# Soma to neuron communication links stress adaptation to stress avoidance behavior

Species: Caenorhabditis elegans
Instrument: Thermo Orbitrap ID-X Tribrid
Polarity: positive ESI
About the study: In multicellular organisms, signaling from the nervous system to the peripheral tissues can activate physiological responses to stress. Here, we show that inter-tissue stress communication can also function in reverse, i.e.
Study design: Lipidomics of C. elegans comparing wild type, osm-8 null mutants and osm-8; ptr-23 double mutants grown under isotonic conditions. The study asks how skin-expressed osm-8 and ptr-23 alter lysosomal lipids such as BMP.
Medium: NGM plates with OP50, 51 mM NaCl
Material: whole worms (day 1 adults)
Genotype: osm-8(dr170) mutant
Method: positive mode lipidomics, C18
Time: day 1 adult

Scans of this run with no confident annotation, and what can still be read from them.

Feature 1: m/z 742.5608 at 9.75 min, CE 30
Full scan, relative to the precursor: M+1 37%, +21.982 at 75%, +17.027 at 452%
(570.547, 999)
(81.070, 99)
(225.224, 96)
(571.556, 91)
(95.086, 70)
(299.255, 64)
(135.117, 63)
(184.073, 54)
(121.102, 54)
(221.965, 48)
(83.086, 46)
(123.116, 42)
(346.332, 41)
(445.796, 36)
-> By mass alone: 135.117 C10H15+, 81.070 C6H9+.

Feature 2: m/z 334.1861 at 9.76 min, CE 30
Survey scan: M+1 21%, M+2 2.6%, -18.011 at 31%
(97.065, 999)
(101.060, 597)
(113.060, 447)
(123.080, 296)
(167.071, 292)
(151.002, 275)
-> Composition C15H28NO7+; not identified further. This scan alone may not settle the call.
Peaks:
- m/z 167.071 C9H11O3+
- m/z 123.080 C8H11O+
- m/z 113.060 C6H9O2+
- m/z 101.060 C5H9O2+
- m/z 97.065 C6H9O+

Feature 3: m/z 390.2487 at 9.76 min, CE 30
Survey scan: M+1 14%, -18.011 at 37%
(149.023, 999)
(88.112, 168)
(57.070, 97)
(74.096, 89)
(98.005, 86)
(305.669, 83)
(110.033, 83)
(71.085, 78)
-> By mass alone: 88.112 C5H14N+, 74.096 C4H12N+, 71.085 C5H11+, 57.070 C4H9+.

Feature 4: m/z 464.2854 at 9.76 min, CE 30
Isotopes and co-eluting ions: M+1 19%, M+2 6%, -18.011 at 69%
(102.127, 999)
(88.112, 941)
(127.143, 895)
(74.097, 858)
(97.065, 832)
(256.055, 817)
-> Best ion formula, uncertain: C22H42NO9+. This ion alone may not settle the call.
Peaks:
- m/z 102.127 C6H16N+
- m/z 97.065 C6H9O+
- m/z 88.112 C5H14N+
- m/z 74.097 C4H12N+

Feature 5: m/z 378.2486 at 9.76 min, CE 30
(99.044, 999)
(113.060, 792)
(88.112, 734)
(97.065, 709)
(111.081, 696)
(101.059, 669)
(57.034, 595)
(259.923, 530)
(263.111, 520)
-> Best ion formula, uncertain: C18H36NO7+. The spectrum may be mixed.
Peaks:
- m/z 113.060 C6H9O2+
- m/z 111.081 C7H11O+
- m/z 101.059 C5H9O2+
- m/z 99.044 C5H7O2+
- m/z 97.065 C6H9O+
- m/z 88.112 C5H14N+
- m/z 57.034 C3H5O+

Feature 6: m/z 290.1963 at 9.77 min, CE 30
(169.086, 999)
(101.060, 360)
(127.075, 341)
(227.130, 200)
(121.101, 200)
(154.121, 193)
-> Best ion formula, uncertain: C14H28NO5+. The spectrum may be mixed.

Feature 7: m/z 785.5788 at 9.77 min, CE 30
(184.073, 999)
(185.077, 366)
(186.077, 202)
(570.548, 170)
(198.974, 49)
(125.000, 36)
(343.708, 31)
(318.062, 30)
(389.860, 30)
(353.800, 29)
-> Best ion formula, uncertain: C43H82N2O8P+. The spectrum may be mixed.
Peaks:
- m/z 198.974 C2H4N2O7P+
- m/z 184.073 C5H15NO4P+

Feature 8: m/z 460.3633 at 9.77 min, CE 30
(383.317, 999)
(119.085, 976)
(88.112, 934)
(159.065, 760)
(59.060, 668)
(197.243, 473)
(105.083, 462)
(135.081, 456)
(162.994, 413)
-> Composition C25H50NO6+; not identified further. This scan alone may not settle the call. The spectrum may be mixed.
Peaks:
- m/z 159.065 C7H11O4+
- m/z 135.081 C9H11O+
- m/z 119.085 C9H11+

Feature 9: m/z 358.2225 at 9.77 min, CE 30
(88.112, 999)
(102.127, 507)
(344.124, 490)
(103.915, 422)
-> Best ion formula, uncertain: C18H32NO6+. This ion alone may not settle the call. The spectrum may be mixed.
Peaks:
- m/z 102.127 C6H16N+
- m/z 88.112 C5H14N+

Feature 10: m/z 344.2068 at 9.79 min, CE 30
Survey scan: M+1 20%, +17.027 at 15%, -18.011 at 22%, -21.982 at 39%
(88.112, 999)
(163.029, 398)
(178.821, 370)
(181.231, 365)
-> Best ion formula, uncertain: C17H30NO6+. This ion alone may not settle the call. Much of the strong signal is not assigned to this ion.

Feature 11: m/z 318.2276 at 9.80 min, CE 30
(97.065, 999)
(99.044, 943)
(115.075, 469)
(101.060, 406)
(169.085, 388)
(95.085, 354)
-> Best ion formula, uncertain: C16H32NO5+. The spectrum may be mixed.
Peaks:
- m/z 169.085 C9H13O3+
- m/z 115.075 C6H11O2+
- m/z 101.060 C5H9O2+
- m/z 99.044 C5H7O2+
- m/z 97.065 C6H9O+
- m/z 95.085 C7H11+

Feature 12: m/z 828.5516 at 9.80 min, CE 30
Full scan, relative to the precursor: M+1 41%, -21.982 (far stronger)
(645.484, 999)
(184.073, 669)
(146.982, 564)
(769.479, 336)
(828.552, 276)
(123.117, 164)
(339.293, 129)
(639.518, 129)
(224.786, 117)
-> A weak lead: PC 38:6, C46H80NO8P, [M+Na]+.
Peaks:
- m/z 828.552 precursor
- m/z 339.293 C24H37N+•
- m/z 146.982 C2H5NaO4P+
- m/z 123.117 C9H15+

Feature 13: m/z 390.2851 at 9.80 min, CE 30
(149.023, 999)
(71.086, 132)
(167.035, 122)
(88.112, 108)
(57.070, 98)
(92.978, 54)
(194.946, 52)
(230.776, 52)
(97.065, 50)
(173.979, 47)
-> Best ion formula, uncertain: C20H40NO6+. This ion alone may not settle the call. The spectrum may be mixed.
Peaks:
- m/z 149.023 C8H5O3+
- m/z 97.065 C6H9O+
- m/z 88.112 C5H14N+
- m/z 71.086 C5H11+
- m/z 57.070 C4H9+

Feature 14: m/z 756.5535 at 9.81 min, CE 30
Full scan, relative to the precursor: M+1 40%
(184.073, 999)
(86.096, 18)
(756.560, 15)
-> Ion C42H79NO8P+, likely [M+H]+ of C42H78NO8P; structure open. Likely class: Glycerophospholipids.
Peaks:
- m/z 756.560 precursor
- m/z 184.073 C5H15NO4P+

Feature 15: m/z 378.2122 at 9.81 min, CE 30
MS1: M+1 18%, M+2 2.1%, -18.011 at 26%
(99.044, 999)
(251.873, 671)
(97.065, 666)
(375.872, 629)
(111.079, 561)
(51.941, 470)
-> Ion C17H32NO8+, likely [M+NH4]+ of C17H28O8; structure open. This scan alone may not settle the call.
Chance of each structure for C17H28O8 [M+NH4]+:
- C(OCC(COCC1CO1)(COCC1CO1)COCC1CO1)C1CO1 (0.34)
- CCC(=O)OCC(COC(=O)CC)(COC(=O)CC)COC(=O)CC (0.05)
- none of these (0.61)
Peaks:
- m/z 111.079 C7H11O+
- m/z 99.044 C5H7O2+
- m/z 97.065 C6H9O+

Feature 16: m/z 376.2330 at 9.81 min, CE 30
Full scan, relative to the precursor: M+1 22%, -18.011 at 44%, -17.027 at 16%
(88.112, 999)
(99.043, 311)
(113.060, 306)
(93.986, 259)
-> Best ion formula, uncertain: C18H34NO7+. This scan alone may not settle the call.
Peaks:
- m/z 113.060 C6H9O2+
- m/z 99.043 C5H7O2+
- m/z 88.112 C5H14N+

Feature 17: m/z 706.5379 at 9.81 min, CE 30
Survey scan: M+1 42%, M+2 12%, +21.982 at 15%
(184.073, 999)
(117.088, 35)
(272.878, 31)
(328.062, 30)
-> Probably PC 30:0, C38H76NO8P, as [M+H]+.
Peaks:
- m/z 184.073 C5H15NO4P+

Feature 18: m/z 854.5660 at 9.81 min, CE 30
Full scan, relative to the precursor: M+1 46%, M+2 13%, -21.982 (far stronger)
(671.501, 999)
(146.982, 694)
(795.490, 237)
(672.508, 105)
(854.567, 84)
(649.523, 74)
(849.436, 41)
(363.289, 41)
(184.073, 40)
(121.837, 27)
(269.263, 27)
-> Ion C48H82NNaO8P+, likely [M+Na]+ of C48H82NO8P; structure open. Likely class: Glycerophospholipids.
Peaks:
- m/z 854.567 precursor
- m/z 795.490 C45H73NaO8P+
- m/z 672.508 C39H72NNaO4P+
- m/z 363.289 C23H39O3+
- m/z 146.982 C2H5NaO4P+

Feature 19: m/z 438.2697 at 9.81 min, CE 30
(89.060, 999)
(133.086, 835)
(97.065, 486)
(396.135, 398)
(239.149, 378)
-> Best ion formula, uncertain: C20H40NO9+. This spectrum alone may not be enough to confirm it. The spectrum may be mixed.
Peaks:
- m/z 239.149 C10H23O6+
- m/z 133.086 C6H13O3+
- m/z 97.065 C6H9O+
- m/z 89.060 C4H9O2+

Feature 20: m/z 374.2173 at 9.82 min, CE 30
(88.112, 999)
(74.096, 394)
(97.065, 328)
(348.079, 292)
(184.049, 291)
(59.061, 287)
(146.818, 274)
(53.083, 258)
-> Best ion formula, uncertain: C18H32NO7+. This scan alone may not settle the call. The spectrum may be mixed.
Peaks:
- m/z 97.065 C6H9O+
- m/z 88.112 C5H14N+
- m/z 74.096 C4H12N+

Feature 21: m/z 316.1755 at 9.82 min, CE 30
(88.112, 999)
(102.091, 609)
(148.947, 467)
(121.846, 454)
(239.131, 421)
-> Best ion formula, uncertain: C15H26NO6+. This scan alone may not settle the call. The spectrum may be mixed.
Peaks:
- m/z 102.091 C5H12NO+
- m/z 88.112 C5H14N+

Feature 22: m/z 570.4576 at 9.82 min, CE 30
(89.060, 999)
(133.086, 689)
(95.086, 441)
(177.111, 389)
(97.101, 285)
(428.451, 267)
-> Ion C29H64NO9+, likely [M+NH4]+ of C29H60O9; structure open. Likely class: Organooxygen compounds. The spectrum may be mixed.
Chance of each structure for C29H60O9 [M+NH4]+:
- CCCCCCCCCCCCCOCCOCCOCCOCCOCCOCCOCCOCCO (0.30)
- CC(C)CCCCCCCCCCOCCOCCOCCOCCOCCOCCOCCOCCO (0.05)
- CCCCCCCCCCCCOCC(C)OCCOCCOCCOCCOCCOCCOCCO (0.04)
- none of these (0.61)
Peaks:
- m/z 177.111 C8H17O4+
- m/z 133.086 C6H13O3+
- m/z 97.101 C7H13+
- m/z 95.086 C7H11+
- m/z 89.060 C4H9O2+

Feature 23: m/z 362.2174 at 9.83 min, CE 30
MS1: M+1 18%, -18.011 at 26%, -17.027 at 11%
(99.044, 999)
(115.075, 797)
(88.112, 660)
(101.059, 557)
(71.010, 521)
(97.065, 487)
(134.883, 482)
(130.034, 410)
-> Best ion formula, uncertain: C17H32NO7+. This scan alone may not settle the call.
Peaks:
- m/z 115.075 C6H11O2+
- m/z 101.059 C5H9O2+
- m/z 99.044 C5H7O2+
- m/z 97.065 C6H9O+
- m/z 88.112 C5H14N+

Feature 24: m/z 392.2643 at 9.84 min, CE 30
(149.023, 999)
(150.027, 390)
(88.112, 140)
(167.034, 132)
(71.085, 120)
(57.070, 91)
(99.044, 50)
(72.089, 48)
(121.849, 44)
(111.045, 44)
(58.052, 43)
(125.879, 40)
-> Best ion formula, uncertain: C19H38NO7+. This ion alone may not settle the call. The spectrum may be mixed.
Peaks:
- m/z 167.034 C8H7O4+
- m/z 149.023 C8H5O3+
- m/z 111.045 C6H7O2+
- m/z 99.044 C5H7O2+
- m/z 88.112 C5H14N+
- m/z 71.085 C5H11+
- m/z 57.070 C4H9+

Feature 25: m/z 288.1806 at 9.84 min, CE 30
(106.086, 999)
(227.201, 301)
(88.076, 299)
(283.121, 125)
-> Best ion formula, uncertain: C14H26NO5+. This scan alone may not settle the call. The spectrum may be mixed.
Peaks:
- m/z 106.086 C4H12NO2+
- m/z 88.076 C4H10NO+

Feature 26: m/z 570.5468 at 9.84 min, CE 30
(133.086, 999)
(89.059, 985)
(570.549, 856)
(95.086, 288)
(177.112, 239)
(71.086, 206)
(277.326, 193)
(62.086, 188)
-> By mass alone: 133.086 C6H13O3+, 95.086 C7H11+, 89.059 C4H9O2+, 71.086 C5H11+. Commonly read as 133.086 (polyethylene glycol unit), 89.059 (polyethylene glycol unit), though other structures fit. The spectrum may be mixed.

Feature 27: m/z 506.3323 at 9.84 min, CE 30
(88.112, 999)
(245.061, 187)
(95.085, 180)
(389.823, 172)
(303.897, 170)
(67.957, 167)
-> By mass alone: 95.085 C7H11+, 88.112 C5H14N+. The spectrum may be mixed.

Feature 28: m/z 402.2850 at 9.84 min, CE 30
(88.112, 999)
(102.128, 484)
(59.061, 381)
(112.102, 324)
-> Best ion formula, uncertain: C21H40NO6+. This scan alone may not settle the call. The spectrum may be mixed.
Peaks:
- m/z 102.128 C6H16N+
- m/z 88.112 C5H14N+

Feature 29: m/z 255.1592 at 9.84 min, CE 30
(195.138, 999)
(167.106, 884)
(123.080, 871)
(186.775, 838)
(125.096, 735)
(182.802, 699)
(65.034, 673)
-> Best ion formula, uncertain: C14H23O4+. This scan alone may not settle the call. The spectrum may be mixed.
Peaks:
- m/z 195.138 C12H19O2+
- m/z 167.106 C10H15O2+
- m/z 125.096 C8H13O+
- m/z 123.080 C8H11O+
